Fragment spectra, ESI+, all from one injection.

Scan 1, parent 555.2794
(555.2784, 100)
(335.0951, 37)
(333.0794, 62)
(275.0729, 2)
Ion C26H44NaO11+, likely [M+Na]+ of C26H44O11; structure open. Confidence 0.87. Retention 3.3 min.
Peaks:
  555.2784 = C26H44NaO11+ (precursor)
  335.0951 = C11H20NaO10+
  333.0794 = C11H18NaO10+

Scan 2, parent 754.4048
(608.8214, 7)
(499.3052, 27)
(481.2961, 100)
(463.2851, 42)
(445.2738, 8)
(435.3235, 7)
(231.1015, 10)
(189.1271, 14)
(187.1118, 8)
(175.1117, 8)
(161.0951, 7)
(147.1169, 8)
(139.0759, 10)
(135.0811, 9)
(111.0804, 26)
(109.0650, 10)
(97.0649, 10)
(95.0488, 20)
Ion C38H60NO14+, likely [M+NH4]+ of C38H56O14; structure open. This scan alone may not settle the call. Confidence 0.72. Retention 3.3 min.
Peaks:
  499.3052 = C30H43O6+
  481.2961 = C30H41O5+
  231.1015 = C14H15O3+
  189.1271 = C13H17O+
  187.1118 = C13H15O+
  175.1117 = C12H15O+
  147.1169 = C11H15+
  139.0759 = C8H11O2+
  135.0811 = C9H11O+
  111.0804 = C7H11O+
  109.0650 = C7H9O+
  97.0649 = C6H9O+
  95.0488 = C6H7O+

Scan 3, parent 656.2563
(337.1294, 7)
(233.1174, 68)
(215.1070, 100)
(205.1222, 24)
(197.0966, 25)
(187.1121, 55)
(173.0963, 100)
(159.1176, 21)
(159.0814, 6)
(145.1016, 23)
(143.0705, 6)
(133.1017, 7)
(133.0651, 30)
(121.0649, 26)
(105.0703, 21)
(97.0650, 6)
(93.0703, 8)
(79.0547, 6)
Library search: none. Ranked ion formulas (unconfirmed): C30H42NO15+ (97% of fragment height). The first would be C30H38O15 as [M+NH4]+. Assuming C30H42NO15+: main product ions: 337.1294 C17H21O7+, 233.1174 C14H17O3+, 215.1070 C14H15O2+, 205.1222 C13H17O2+, 197.0966 C14H13O+, 187.1121 C13H15O+, 173.0963 C12H13O+, 159.1176 C12H15+, 159.0814 C11H11O+, 145.1016 C11H13+, 143.0705 C7H11O3+, 133.1017 C10H13+, 133.0651 C9H9O+, 121.0649 C8H9O+, 105.0703 C8H9+, 97.0650 C6H9O+, 93.0703 C7H9+, 79.0547 C6H7+. Retention 3.3 min.

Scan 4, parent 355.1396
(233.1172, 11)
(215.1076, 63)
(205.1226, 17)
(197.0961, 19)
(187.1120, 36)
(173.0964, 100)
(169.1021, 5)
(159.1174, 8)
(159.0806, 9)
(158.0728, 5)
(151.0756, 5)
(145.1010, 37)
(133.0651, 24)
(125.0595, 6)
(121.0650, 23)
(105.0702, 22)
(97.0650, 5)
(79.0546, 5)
Ion C17H23O8+, likely [M+H]+ of C17H22O8; structure open. Confidence 0.86. Retention 3.4 min.
Peaks:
  233.1172 = C14H17O3+
  215.1076 = C14H15O2+
  205.1226 = C13H17O2+
  197.0961 = C14H13O+
  187.1120 = C13H15O+
  173.0964 = C12H13O+
  169.1021 = C13H13+
  159.1174 = C12H15+
  159.0806 = C11H11O+
  151.0756 = C9H11O2+
  145.1010 = C11H13+
  133.0651 = C9H9O+
  125.0595 = C7H9O2+
  121.0650 = C8H9O+
  105.0702 = C8H9+
  97.0650 = C6H9O+
  79.0546 = C6H7+

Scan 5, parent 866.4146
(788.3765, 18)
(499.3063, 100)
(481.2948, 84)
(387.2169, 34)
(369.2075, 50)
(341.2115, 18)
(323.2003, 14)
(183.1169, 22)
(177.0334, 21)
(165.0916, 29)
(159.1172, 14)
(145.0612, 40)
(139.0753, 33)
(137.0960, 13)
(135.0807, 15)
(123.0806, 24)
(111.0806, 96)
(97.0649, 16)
Ion formula probably C42H64N3O14S+. Confidence 0.61. Retention 3.4 min.
Ranked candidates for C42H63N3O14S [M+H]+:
  15% CC(=O)OC(C)(C)C(CC(=O)C(C)(O)C1C(O)CC2(C)C3CC=C4C(CC(O)C(=O)C4(C)C)C3(C)C(=O)CC12C)SCC(NC(=O)CCC(N)C(=O)O)C(=O)NCC(=O)O (in silico)
  85% not listed
Peaks:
  369.2075 = C23H29O4+
  183.1169 = C14H15+
  165.0916 = C10H13O2+
  159.1172 = C12H15+
  145.0612 = C5H9N2O3+
  139.0753 = C8H11O2+
  137.0960 = C9H13O+
  135.0807 = C9H11O+
  123.0806 = C8H11O+
  111.0806 = C7H11O+
  97.0649 = C6H9O+

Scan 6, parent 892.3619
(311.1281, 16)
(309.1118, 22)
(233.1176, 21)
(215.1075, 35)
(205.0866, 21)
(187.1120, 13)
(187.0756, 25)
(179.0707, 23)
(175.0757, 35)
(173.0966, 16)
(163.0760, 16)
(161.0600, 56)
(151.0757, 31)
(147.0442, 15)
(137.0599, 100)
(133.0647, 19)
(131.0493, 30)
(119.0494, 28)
Ion formula probably C43H58NO19+. This scan alone may not settle the call. Confidence 0.79. Retention 3.4 min.
Peaks:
  311.1281 = C19H19O4+
  309.1118 = C19H17O4+
  233.1176 = C14H17O3+
  215.1075 = C14H15O2+
  205.0866 = C12H13O3+
  187.1120 = C13H15O+
  187.0756 = C12H11O2+
  179.0707 = C10H11O3+
  175.0757 = C11H11O2+
  173.0966 = C12H13O+
  163.0760 = C10H11O2+
  161.0600 = C10H9O2+
  151.0757 = C9H11O2+
  147.0442 = C9H7O2+
  137.0599 = C8H9O2+
  133.0647 = C9H9O+
  131.0493 = C9H7O+
  119.0494 = C8H7O+

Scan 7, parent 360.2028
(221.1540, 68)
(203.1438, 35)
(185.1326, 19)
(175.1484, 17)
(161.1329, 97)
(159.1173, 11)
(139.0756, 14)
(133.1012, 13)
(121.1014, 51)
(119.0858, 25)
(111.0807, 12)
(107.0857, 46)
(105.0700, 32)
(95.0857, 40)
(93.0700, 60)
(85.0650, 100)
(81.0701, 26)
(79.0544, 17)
Ion C17H30NO7+, likely [M+NH4]+ of C17H26O7; structure open. This ion alone may not settle the call. Confidence 0.79. Retention 3.4 min.
Peaks:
  221.1540 = C14H21O2+
  203.1438 = C14H19O+
  185.1326 = C14H17+
  175.1484 = C13H19+
  161.1329 = C12H17+
  159.1173 = C12H15+
  139.0756 = C8H11O2+
  133.1012 = C10H13+
  121.1014 = C9H13+
  119.0858 = C9H11+
  111.0807 = C7H11O+
  107.0857 = C8H11+
  105.0700 = C8H9+
  95.0857 = C7H11+
  93.0700 = C7H9+
  85.0650 = C5H9O+
  81.0701 = C6H9+
  79.0544 = C6H7+

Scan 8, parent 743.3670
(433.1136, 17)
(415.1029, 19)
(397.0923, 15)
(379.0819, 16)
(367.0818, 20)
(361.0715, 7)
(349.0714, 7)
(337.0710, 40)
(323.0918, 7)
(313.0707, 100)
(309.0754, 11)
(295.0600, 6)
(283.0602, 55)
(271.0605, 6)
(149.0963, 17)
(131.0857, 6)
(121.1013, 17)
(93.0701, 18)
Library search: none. Ranked ion formulas (unconfirmed): C40H55O13+ (100% of fragment height). Small ions: 149.0963 C10H13O+, 131.0857 C10H11+, 121.1013 C9H13+, 93.0701 C7H9+. Retention 3.5 min.

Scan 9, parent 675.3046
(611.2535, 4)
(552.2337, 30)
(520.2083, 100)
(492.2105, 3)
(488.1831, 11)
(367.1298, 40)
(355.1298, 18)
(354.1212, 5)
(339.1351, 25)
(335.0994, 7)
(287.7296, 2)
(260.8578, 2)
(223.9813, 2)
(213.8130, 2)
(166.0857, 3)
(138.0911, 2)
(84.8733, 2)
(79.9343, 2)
Ion C36H43N4O9+, likely [M+H]+ of C36H42N4O9; structure open. Likely class: Tetrapyrroles and derivatives. Confidence 0.86. Retention 3.6 min.
Peaks:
  552.2337 = C29H34N3O8+
  520.2083 = C28H30N3O7+
  488.1831 = C27H26N3O6+
  367.1298 = C20H19N2O5+
  355.1298 = C19H19N2O5+
  339.1351 = C19H19N2O4+
  335.0994 = C14H15N4O6+

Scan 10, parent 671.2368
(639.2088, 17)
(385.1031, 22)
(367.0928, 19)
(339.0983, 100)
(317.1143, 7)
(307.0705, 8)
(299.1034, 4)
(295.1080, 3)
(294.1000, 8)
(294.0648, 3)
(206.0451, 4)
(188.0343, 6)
Ion formula probably C35H35N4O10+. Confidence 0.70. Retention 3.6 min.
Peaks:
  639.2088 = C34H31N4O9+ (loss of CH4O)
  385.1031 = C19H17N2O7+
  367.0928 = C19H15N2O6+
  339.0983 = C18H15N2O5+
  317.1143 = C16H17N2O5+
  307.0705 = C17H11N2O4+
  188.0343 = C10H6NO3+

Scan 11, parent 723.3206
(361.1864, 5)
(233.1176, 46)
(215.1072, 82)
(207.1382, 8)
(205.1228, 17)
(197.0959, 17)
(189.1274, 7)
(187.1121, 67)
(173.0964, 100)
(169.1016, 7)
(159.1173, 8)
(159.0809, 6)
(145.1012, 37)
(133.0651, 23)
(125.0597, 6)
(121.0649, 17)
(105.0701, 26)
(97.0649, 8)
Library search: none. Ranked ion formulas (unconfirmed): C29H56O18P+ (100% of fragment height); C31H51N2O17+ (100% of fragment height); C34H52NaO15+ (100% of fragment height). Small ions: 169.1016 C13H13+, 159.1173 C12H15+, 145.1012 C11H13+, 125.0597 C7H9O2+, 121.0649 C8H9O+, 105.0701 C8H9+, 97.0649 C6H9O+. Retention 3.6 min.

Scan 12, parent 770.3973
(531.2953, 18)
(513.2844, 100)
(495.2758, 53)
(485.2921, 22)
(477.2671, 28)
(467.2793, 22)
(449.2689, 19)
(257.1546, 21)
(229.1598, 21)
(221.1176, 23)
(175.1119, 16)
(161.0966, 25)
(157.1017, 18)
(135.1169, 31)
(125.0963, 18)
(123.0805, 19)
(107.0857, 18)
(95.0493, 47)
Ion C38H60NO15+, likely [M+NH4]+ of C38H56O15; structure open. Confidence 0.89. Retention 3.7 min.
Peaks:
  531.2953 = C30H43O8+
  513.2844 = C30H41O7+
  485.2921 = C29H41O6+
  467.2793 = C29H39O5+
  257.1546 = C17H21O2+
  229.1598 = C16H21O+
  221.1176 = C13H17O3+
  175.1119 = C12H15O+
  161.0966 = C11H13O+
  157.1017 = C12H13+
  135.1169 = C10H15+
  125.0963 = C8H13O+
  123.0805 = C8H11O+
  107.0857 = C8H11+
  95.0493 = C6H7O+

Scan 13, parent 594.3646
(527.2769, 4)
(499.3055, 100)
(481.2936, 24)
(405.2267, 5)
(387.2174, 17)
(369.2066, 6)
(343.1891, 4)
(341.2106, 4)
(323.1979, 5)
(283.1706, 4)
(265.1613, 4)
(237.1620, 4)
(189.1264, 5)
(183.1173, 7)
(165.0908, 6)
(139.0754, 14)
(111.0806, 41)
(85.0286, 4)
Tentatively CC(=O)OC(C)(C)C=CC(=O)C(C)(O)C1C(O)CC2(C)C3C(O)C=C4C(CC(O)C(O)C4(C)C)C3(C)C(=O)CC12C or a related isomer (C32H48O9, [M+NH4]+). Likely class: Steroids and steroid derivatives. Confidence 0.50. Retention 3.7 min.
Ranked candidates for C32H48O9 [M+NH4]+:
  34% CC(=O)OC(C)(C)C=CC(=O)C(C)(O)C1C(O)CC2(C)C3C(O)C=C4C(CC(O)C(O)C4(C)C)C3(C)C(=O)CC12C
  5% CC(=O)OC1C(C(C)(O)C(=O)C=CC(C)(C)O)C2(C)CC(=O)C3(C)C4CC(O)C(O)C(C)(C)C4=CCC3C2(C)C1O
  4% CC(=O)OC(C)(C)C=CC(=O)C(C)(O)C1C(O)CC2(C)C3CC=C(C(C)C)C(CC(=O)CO)C3(CO)C(=O)CC12C
  4% CC(=O)OC1C(O)C(C(C)(O)C(=O)C=CC(C)(C)O)C2(C)CC(=O)C3(C)C4CC(O)C(O)C(C)(C)C4=CCC3C12C
  53% not listed
Peaks:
  499.3055 = C30H43O6+ (loss of C2H9NO3)
  481.2936 = C30H41O5+
  405.2267 = C23H33O6+
  387.2174 = C23H31O5+
  283.1706 = C19H23O2+
  183.1173 = C14H15+
  165.0908 = C10H13O2+
  139.0754 = C8H11O2+
  111.0806 = C7H11O+
  85.0286 = C4H5O2+

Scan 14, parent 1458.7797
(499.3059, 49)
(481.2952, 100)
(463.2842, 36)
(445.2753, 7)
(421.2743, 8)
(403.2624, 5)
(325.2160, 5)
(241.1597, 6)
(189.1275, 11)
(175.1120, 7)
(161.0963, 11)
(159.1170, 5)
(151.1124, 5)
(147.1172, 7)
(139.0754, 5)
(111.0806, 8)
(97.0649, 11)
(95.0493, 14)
Tentatively Cucurbitacin B 2-O-beta-D-glucoside, CC(=O)OC(C)(C)C=CC(=O)C(C)(O)C1C(O)CC2(C)C3CC=C4C(CC(OC5OC(CO)C(O)C(O)C5O)C(=O)C4(C)C)C3(C)C(=O)CC12C or a related isomer (C38H56O13, [2M+NH4]+). Likely class: Steroids and steroid derivatives. This ion alone may not settle the call. Confidence 0.69. Retention 3.7 min.
Peaks:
  499.3059 = C30H43O6+
  481.2952 = C30H41O5+
  463.2842 = C30H39O4+
  445.2753 = C30H37O3+
  421.2743 = C28H37O3+
  403.2624 = C28H35O2+
  325.2160 = C22H29O2+
  241.1597 = C17H21O+
  189.1275 = C13H17O+
  175.1120 = C12H15O+
  161.0963 = C11H13O+
  159.1170 = C12H15+
  151.1124 = C10H15O+
  147.1172 = C11H15+
  139.0754 = C8H11O2+
  111.0806 = C7H11O+
  97.0649 = C6H9O+
  95.0493 = C6H7O+

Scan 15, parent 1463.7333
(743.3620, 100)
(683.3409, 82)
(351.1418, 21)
Ion formula probably C76H112NaO26+. Much of the strong signal is not assigned to this ion. Retention 3.7 min.

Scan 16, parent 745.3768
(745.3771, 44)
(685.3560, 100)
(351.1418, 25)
[M+Na]+ of C38H58O13; probably Arvenin II, CC(=O)OC(C)(C)CCC(=O)C(C)(O)C1C(O)CC2(C)C3CC=C4C(CC(OC5OC(CO)C(O)C(O)C5O)C(=O)C4(C)C)C3(C)C(=O)CC12C or a near isomer. Likely class: Steroids and steroid derivatives. Confidence 0.79. Retention 3.7 min.
Ranked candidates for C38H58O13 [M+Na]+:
  45% Arvenin II, CC(=O)OC(C)(C)CCC(=O)C(C)(O)C1C(O)CC2(C)C3CC=C4C(CC(OC5OC(CO)C(O)C(O)C5O)C(=O)C4(C)C)C3(C)C(=O)CC12C
  55% not listed
Peaks:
  745.3771 = C38H58NaO13+ (precursor)
  685.3560 = C36H54NaO11+ (loss of C2H4O2)
  351.1418 = C16H24NaO7+

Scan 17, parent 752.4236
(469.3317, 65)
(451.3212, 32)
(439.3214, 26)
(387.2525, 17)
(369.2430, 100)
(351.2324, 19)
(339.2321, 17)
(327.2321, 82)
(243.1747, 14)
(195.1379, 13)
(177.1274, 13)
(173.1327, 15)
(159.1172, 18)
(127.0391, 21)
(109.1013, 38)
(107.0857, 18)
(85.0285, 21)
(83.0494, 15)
Ion C39H62NO13+, likely [M+NH4]+ of C39H58O13; structure open. This scan alone may not settle the call. Confidence 0.74. Retention 4.0 min.
Peaks:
  469.3317 = C30H45O4+
  451.3212 = C30H43O3+
  439.3214 = C29H43O3+
  387.2525 = C24H35O4+
  369.2430 = C24H33O3+
  351.2324 = C24H31O2+
  339.2321 = C23H31O2+
  327.2321 = C22H31O2+
  243.1747 = C17H23O+
  195.1379 = C12H19O2+
  177.1274 = C12H17O+
  173.1327 = C13H17+
  159.1172 = C12H15+
  127.0391 = C6H7O3+
  109.1013 = C8H13+
  107.0857 = C8H11+
  85.0285 = C4H5O2+
  83.0494 = C5H7O+

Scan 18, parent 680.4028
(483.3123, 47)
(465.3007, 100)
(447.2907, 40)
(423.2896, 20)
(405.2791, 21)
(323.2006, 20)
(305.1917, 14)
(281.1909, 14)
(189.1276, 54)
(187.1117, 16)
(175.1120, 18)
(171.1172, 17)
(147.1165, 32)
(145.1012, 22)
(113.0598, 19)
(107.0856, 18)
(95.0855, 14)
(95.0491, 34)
Ion C36H58NO11+, likely [M+NH4]+ of C36H54O11; structure open. Confidence 0.90. Retention 4.0 min.
Peaks:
  483.3123 = C30H43O5+
  423.2896 = C28H39O3+
  323.2006 = C22H27O2+
  281.1909 = C20H25O+
  189.1276 = C13H17O+
  187.1117 = C13H15O+
  175.1120 = C12H15O+
  171.1172 = C13H15+
  147.1165 = C11H15+
  145.1012 = C11H13+
  113.0598 = C6H9O2+
  107.0856 = C8H11+
  95.0855 = C7H11+
  95.0491 = C6H7O+

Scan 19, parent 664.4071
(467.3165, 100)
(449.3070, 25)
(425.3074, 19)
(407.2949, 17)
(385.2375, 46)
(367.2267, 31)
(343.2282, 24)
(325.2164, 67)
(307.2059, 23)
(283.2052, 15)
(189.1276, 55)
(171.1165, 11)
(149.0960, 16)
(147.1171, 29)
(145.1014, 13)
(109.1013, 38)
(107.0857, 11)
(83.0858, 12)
Ion C36H58NO10+, likely [M+NH4]+ of C36H54O10; structure open. Likely class: Steroids and steroid derivatives. Confidence 0.89. Retention 4.2 min.
Ranked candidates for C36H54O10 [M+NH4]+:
  12% CC(C)=CC1CC(C)(O)C2C(CC3(C)C4CC=C5C(CC(OC6OC(CO)C(O)C(O)C6O)C(=O)C5(C)C)C4(C)C(=O)CC23C)O1 (in silico)
  88% not listed
Peaks:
  467.3165 = C30H43O4+
  407.2949 = C28H39O2+
  385.2375 = C24H33O4+
  367.2267 = C24H31O3+
  343.2282 = C22H31O3+
  325.2164 = C22H29O2+
  307.2059 = C22H27O+
  283.2052 = C20H27O+
  189.1276 = C13H17O+
  171.1165 = C13H15+
  149.0960 = C10H13O+
  147.1171 = C11H15+
  145.1014 = C11H13+
  109.1013 = C8H13+
  107.0857 = C8H11+
  83.0858 = C6H11+

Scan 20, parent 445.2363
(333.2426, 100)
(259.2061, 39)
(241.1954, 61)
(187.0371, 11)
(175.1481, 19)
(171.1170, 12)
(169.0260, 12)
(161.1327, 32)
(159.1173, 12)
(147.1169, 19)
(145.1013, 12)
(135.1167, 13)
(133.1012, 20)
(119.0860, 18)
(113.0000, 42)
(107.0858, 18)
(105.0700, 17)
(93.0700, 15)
Ion C22H38O7P+, likely [M+H]+ of C22H37O7P; structure open. Confidence 0.85. Retention 4.2 min.
Ranked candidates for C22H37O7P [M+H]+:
  8% CCC=CCC=CCC=CCC=CCCCCC(=O)OCC(O)COP(=O)(O)OC (in silico)
  3% CCC=CCC=CCC=CCC=CCCCCC(=O)OC(CO)COP(=O)(O)OC (in silico)
  89% not listed
Peaks:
  333.2426 = C21H33O3+
  259.2061 = C18H27O+
  241.1954 = C18H25+
  187.0371 = C4H12O6P+
  175.1481 = C13H19+
  171.1170 = C13H15+
  169.0260 = C4H10O5P+
  161.1327 = C12H17+
  159.1173 = C12H15+
  147.1169 = C11H15+
  145.1013 = C11H13+
  135.1167 = C10H15+
  133.1012 = C10H13+
  119.0860 = C9H11+
  113.0000 = CH6O4P+
  107.0858 = C8H11+
  105.0700 = C8H9+
  93.0700 = C7H9+

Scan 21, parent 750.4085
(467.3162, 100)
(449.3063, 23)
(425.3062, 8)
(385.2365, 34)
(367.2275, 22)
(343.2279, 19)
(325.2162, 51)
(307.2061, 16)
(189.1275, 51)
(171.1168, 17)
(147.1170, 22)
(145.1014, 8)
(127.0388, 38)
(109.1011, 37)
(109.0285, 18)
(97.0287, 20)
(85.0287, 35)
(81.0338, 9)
Ion C39H60NO13+, likely [M+NH4]+ of C39H56O13; structure open. Confidence 0.80. Retention 4.3 min.
Ranked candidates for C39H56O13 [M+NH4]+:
  17% CC(C)=CC1CC(C)(O)C2C(CC3(C)C4CC=C5C(CC(OC6OC(COC(=O)CC(=O)O)C(O)C(O)C6O)C(=O)C5(C)C)C4(C)C(=O)CC23C)O1 (in silico)
  83% not listed
Peaks:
  467.3162 = C30H43O4+
  449.3063 = C30H41O3+
  425.3062 = C28H41O3+
  385.2365 = C24H33O4+
  367.2275 = C24H31O3+
  343.2279 = C22H31O3+
  325.2162 = C22H29O2+
  307.2061 = C22H27O+
  189.1275 = C13H17O+
  171.1168 = C13H15+
  147.1170 = C11H15+
  145.1014 = C11H13+
  127.0388 = C6H7O3+
  109.1011 = C8H13+
  109.0285 = C6H5O2+
  97.0287 = C5H5O2+
  85.0287 = C4H5O2+
  81.0338 = C5H5O+

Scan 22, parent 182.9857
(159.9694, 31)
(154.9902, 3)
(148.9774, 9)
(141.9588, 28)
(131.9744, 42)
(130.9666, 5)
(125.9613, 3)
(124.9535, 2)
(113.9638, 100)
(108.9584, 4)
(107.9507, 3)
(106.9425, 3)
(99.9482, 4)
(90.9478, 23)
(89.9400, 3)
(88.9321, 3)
Reads as iron adduct ion (FeC5H7N2O2+). Confidence 0.91. Retention 4.3 min.

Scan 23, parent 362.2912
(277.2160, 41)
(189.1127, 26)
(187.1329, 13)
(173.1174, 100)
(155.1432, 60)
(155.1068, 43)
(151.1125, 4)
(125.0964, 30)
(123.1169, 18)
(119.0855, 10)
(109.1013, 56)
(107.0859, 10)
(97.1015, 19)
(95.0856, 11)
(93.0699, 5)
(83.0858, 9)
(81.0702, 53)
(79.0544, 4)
Probably FA 19:1;O3, C19H36O5, as [M+NH4]+. Confidence 0.79. Retention 4.4 min.
Peaks:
  277.2160 = C18H29O2+ (loss of CH11NO3)
  189.1127 = C9H17O4+
  187.1329 = C10H19O3+
  173.1174 = C9H17O3+
  155.1432 = C10H19O+
  155.1068 = C9H15O2+
  151.1125 = C10H15O+
  125.0964 = C8H13O+
  123.1169 = C9H15+
  119.0855 = C9H11+
  109.1013 = C8H13+
  107.0859 = C8H11+
  97.1015 = C7H13+
  95.0856 = C7H11+
  93.0699 = C7H9+
  83.0858 = C6H11+
  81.0702 = C6H9+
  79.0544 = C6H7+

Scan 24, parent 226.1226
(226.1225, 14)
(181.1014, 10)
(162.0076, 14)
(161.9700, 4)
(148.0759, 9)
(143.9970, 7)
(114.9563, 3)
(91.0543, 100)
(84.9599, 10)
Ion formula probably C15H16NO+. Confidence 0.82. Retention 4.4 min.
Peaks:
  226.1225 = C15H16NO+ (precursor)
  181.1014 = C14H13+ (loss of CH3NO)
  148.0759 = C9H10NO+ (loss of C6H6)
  91.0543 = C7H7+

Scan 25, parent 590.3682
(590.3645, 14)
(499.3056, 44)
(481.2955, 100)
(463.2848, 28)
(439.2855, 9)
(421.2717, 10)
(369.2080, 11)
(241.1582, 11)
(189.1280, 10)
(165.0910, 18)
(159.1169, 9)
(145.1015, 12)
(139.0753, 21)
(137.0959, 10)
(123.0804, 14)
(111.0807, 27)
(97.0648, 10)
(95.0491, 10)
Tentatively CCC(=O)OC(C)(C)C=CC(=O)C(C)(O)C1C(O)CC2(C)C3CC=C4C(CC(O)C(=O)C4(C)C)C3(C)C(=O)CC12C (C33H48O8, [M+NH4]+). Likely class: Steroids and steroid derivatives. Confidence 0.62. Retention 4.4 min.
Ranked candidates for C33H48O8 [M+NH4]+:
  62% CCC(=O)OC(C)(C)C=CC(=O)C(C)(O)C1C(O)CC2(C)C3CC=C4C(CC(O)C(=O)C4(C)C)C3(C)C(=O)CC12C
  38% not listed
Peaks:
  590.3645 = C33H52NO8+ (precursor)
  499.3056 = C30H43O6+ (loss of C3H9NO2)
  481.2955 = C30H41O5+
  463.2848 = C30H39O4+
  439.2855 = C28H39O4+
  241.1582 = C17H21O+
  189.1280 = C13H17O+
  165.0910 = C10H13O2+
  159.1169 = C12H15+
  145.1015 = C11H13+
  139.0753 = C8H11O2+
  137.0959 = C9H13O+
  123.0804 = C8H11O+
  111.0807 = C7H11O+
  97.0648 = C6H9O+
  95.0491 = C6H7O+

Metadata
Source: Cucumis melo
Mass spectrometer: Q Exactive
Material: stem 5
Treatment: Bacillus FZB42
Study: bacterized plants
